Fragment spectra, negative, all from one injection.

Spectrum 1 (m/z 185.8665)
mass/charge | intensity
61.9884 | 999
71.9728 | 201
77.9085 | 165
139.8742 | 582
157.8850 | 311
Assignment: Likely inorganic or metal-containing ion. Confidence 0.65. Retention time: 911 s. Energy setting: 53.

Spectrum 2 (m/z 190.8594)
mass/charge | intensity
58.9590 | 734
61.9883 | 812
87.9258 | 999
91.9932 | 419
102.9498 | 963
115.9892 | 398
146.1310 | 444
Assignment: Likely inorganic or metal-containing ion. Confidence 0.80. The spectrum may be mixed. Retention time: 1409 s. Energy setting: 53.

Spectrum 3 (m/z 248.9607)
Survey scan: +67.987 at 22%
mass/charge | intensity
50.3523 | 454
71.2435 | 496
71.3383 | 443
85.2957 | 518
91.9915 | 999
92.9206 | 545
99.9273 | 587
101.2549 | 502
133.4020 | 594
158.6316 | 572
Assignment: Likely inorganic or metal-containing ion. Confidence 0.80. Retention time: 988 s. Energy setting: 53.

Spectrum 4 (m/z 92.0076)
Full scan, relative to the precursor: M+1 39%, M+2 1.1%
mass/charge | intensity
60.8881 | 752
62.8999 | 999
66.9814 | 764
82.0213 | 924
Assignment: Likely inorganic or metal-containing ion. Confidence 0.65. Retention time: 1681 s. Energy setting: 53.

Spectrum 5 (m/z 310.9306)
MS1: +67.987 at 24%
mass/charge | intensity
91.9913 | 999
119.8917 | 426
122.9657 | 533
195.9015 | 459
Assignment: Likely inorganic or metal-containing ion. Confidence 0.65. Retention time: 1229 s. Energy setting: 53.

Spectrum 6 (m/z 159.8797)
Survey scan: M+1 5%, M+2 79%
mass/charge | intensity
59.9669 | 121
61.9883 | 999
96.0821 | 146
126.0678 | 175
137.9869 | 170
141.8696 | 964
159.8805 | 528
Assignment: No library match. No confident formula. Precursor loses H2O to 141.8696. Retention time: 1088 s. Energy setting: 53.

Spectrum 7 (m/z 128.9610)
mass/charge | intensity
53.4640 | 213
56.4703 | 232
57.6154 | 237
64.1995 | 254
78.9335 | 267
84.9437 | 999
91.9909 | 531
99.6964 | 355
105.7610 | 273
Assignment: Likely inorganic or metal-containing ion. This scan alone may not settle the call. Confidence 0.78. The spectrum may be mixed. Retention time: 860 s. Energy setting: 53.

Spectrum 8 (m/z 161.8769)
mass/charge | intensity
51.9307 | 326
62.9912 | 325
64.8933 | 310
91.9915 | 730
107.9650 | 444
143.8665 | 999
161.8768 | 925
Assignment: Likely inorganic or metal-containing ion. Confidence 0.65. Retention time: 1036 s. Energy setting: 53.

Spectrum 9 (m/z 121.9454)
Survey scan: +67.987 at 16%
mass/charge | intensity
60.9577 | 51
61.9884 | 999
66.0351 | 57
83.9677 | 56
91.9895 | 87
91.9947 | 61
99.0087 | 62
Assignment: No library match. No confident formula. Retention time: 1588 s. Energy setting: 53.

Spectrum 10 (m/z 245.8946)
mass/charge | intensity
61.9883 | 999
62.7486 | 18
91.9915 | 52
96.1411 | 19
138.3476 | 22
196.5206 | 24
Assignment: Likely inorganic or metal-containing ion. This scan alone may not settle the call. Confidence 0.78. The spectrum may be mixed. Retention time: 1117 s. Energy setting: 53.

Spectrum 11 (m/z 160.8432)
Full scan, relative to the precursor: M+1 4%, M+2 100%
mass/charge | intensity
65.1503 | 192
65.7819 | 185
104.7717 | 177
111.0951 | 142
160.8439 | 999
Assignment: Likely inorganic or metal-containing ion. This scan alone may not settle the call. Confidence 0.78. Retention time: 859 s. Energy setting: 53.

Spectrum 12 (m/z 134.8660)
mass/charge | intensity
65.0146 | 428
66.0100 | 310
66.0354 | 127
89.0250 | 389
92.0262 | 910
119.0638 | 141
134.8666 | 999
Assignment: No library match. No confident formula. The spectrum may be mixed. Retention time: 1213 s. Energy setting: 53.

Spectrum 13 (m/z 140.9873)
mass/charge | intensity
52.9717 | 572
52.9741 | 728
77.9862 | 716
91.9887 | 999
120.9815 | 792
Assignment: Likely inorganic or metal-containing ion. Confidence 0.65. Retention time: 1036 s. Energy setting: 53.

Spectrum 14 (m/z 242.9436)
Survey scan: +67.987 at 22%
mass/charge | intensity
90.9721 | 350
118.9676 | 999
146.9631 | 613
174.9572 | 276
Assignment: Likely inorganic or metal-containing ion. Confidence 0.80. Retention time: 1210 s. Energy setting: 53.

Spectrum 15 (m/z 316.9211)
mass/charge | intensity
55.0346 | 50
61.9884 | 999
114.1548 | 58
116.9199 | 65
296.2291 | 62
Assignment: Best ion formula, uncertain: C7H8ClO6P2S-. Much of the strong signal is not assigned to this ion. Retention time: 1566 s. Energy setting: 53.

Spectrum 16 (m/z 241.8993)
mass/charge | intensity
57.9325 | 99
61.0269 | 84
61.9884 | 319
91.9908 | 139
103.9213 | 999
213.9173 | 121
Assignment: Likely inorganic or metal-containing ion. Confidence 0.80. Retention time: 850 s. Energy setting: 53.

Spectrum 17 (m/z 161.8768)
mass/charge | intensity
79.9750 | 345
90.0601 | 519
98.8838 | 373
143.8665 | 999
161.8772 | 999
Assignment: Likely inorganic or metal-containing ion. Confidence 0.65. Retention time: 959 s. Energy setting: 53.

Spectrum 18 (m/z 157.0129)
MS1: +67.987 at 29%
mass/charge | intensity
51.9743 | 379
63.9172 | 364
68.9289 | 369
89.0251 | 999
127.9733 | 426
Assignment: Likely inorganic or metal-containing ion. Confidence 0.65. Retention time: 891 s. Energy setting: 53.

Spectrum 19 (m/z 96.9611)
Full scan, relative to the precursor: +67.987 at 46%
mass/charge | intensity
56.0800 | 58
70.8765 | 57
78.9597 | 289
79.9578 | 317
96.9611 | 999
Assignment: Likely inorganic or metal-containing ion. Confidence 0.65. Retention time: 934 s. Energy setting: 53.

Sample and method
Instrument: Thermo Q Exactive Orbitrap
Sample metadata: run type: blank
Project: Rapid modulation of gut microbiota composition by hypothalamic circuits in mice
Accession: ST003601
